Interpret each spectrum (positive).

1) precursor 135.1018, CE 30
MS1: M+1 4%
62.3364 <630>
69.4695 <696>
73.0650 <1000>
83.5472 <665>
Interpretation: The ion is C6H15O3+. This scan alone may not settle the call. Some main peaks are unassigned, so the spectrum may be mixed. RT 2.8 min.

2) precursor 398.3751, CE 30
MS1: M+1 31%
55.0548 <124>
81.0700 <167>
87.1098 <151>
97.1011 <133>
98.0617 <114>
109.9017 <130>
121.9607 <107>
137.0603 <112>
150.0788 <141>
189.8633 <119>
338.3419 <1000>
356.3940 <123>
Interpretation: Tentative formulas, best first: C23H48N3O2+, score 0.76. Top candidate: [M+H]+ of C23H47N3O2. If C23H48N3O2+: assigned ions: 338.3419 C22H44NO+, 137.0603 C8H9O2+, 97.1011 C7H13+, 81.0700 C6H9+, 55.0548 C4H7+. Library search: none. RT 2.9 min.

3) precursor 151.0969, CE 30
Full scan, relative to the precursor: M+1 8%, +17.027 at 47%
89.0599 <1000> (C4H9O2+ from *CCOCCO)
Interpretation: [M+H]+ of C6H14O4, probably Triethylene glycol, OCCOCCOCCO. RT 2.8 min.
Chance of each structure for C6H14O4 [M+H]+: Triethylene glycol, OCCOCCOCCO (81%) | not listed (19%)

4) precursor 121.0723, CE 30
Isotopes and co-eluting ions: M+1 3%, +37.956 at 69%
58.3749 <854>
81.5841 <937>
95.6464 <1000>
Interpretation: Best ion formula, uncertain: C2H9N4O2+. This scan alone may not settle the call. RT 2.9 min.

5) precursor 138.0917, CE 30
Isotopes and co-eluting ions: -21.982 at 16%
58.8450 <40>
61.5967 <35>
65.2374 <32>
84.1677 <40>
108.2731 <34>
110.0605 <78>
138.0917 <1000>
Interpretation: The ion is C8H12NO+. This scan alone may not settle the call. RT 2.8 min.

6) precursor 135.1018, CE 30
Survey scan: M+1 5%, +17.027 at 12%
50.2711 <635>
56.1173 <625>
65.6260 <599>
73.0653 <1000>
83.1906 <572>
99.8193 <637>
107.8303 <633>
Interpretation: The ion is C6H15O3+. This scan alone may not settle the call. Some main peaks are unassigned, so the spectrum may be mixed. RT 2.9 min.

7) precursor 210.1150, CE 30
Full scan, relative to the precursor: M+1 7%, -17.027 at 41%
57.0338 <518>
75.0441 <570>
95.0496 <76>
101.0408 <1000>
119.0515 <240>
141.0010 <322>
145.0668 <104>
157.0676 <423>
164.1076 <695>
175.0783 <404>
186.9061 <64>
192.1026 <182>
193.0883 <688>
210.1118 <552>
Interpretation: Best ion formula, uncertain: C11H16NO3+. RT 2.9 min.

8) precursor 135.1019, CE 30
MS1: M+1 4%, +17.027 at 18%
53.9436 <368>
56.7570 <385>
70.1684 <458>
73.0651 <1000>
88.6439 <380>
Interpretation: The ion is C6H15O3+. This scan alone may not settle the call. Some main peaks are unassigned, so the spectrum may be mixed. RT 2.8 min.

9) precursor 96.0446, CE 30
54.2062 <13>
54.8317 <13>
55.9364 <14>
58.1015 <13>
62.5627 <14>
79.0419 <216> (C5H5N+•)
96.0446 <1000> (precursor)
Interpretation: C5H6NO+; most likely C5H5NO as [M+H]+. No structure assigned. This scan alone may not settle the call. RT 2.8 min.
Chance of each structure for C5H5NO [M+H]+: Pyridine-N-oxide, [O-][n+]1ccccc1 (24%) | not listed (76%)

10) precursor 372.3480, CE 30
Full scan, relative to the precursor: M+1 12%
93.0831 <9>
93.0895 <6>
202.2178 <6> (C12H28NO+)
216.1963 <16> (C12H26NO2+)
372.3480 <1000> (precursor)
Interpretation: C22H46NO3+; most likely C22H46NO3 as [M]+. No structure assigned. Class: Fatty Acyls. RT 2.8 min.
Chance of each structure for C22H46NO3 [M]+: C[N+](C)(CCCCCCCCCCO)CCCCCCCCCC(=O)O (in silico) (18%) | not listed (82%)

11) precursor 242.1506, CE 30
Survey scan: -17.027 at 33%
84.0447 <192> (C4H6NO+)
86.0966 <475> (C5H12N+)
129.0661 <226> (C5H9N2O2+)
197.1291 <1000> (C10H17N2O2+)
225.1239 <222> (C11H17N2O3+)
Interpretation: Tentatively CC(C)CC1NC(=O)C(CCC(N)=O)NC1=O or a related isomer (C11H19N3O3, [M+H]+). RT 2.8 min.
Chance of each structure for C11H19N3O3 [M+H]+: CC(C)CC1NC(=O)C(CCC(N)=O)NC1=O (63%) | 3-(5-butan-2-yl-3,6-dioxopiperazin-2-yl)propanamide, CCC(C)C1NC(=O)C(CCC(N)=O)NC1=O (in silico) (3%) | not listed (34%)

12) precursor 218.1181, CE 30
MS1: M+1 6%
95.0493 <5> (C6H7O+)
132.0820 <7> (C9H10N+)
133.0891 <12> (C9H11N+•)
143.9999 <6>
146.0968 <14> (C10H12N+)
161.0837 <6> (C10H11NO+•)
162.0273 <6>
187.9895 <6>
189.0792 <33> (C11H11NO2+•)
218.1181 <1000> (precursor)
Interpretation: C13H16NO2+; most likely C13H15NO2 as [M+H]+. No structure assigned. RT 2.9 min.
Chance of each structure for C13H15NO2 [M+H]+: Coumarin 2, CCNc1cc2oc(=O)cc(C)c2cc1C (25%) | 7-(diethylamino)-1-benzopyran-2-one, CCN(CC)c1ccc2ccc(=O)oc2c1 (4%) | 7-amino-4-methyl-3-propylchromen-2-one, CCCc1c(C)c2ccc(N)cc2oc1=O (3%) | not listed (68%)

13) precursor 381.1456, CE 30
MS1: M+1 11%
177.0550 <1000> (C10H9O3+)
Interpretation: Best ion formula, uncertain: C21H21N2O5+. RT 2.8 min.

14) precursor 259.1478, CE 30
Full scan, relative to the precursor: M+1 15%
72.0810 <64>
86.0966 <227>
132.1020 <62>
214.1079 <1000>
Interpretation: Best ion formula, uncertain: C12H21N2O4+. What was isolated is the M+2 isotope of that ion. RT 2.9 min.

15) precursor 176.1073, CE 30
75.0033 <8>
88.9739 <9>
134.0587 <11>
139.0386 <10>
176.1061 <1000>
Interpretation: The ion is C11H14NO+. This scan alone may not settle the call. RT 2.9 min.

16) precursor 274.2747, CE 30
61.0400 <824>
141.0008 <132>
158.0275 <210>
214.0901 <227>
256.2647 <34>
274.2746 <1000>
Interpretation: The ion is C16H36NO2+. Some main peaks are unassigned, so the spectrum may be mixed. The spectrum may be mixed. RT 2.9 min.

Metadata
Species: Homo sapiens
Mass spectrometer: Thermo Q Exactive Plus Orbitrap
This injection: time: time point 15; material: jejunum lumen supernatant; method: HILIC, positive mode; factor: Time point 15
Study: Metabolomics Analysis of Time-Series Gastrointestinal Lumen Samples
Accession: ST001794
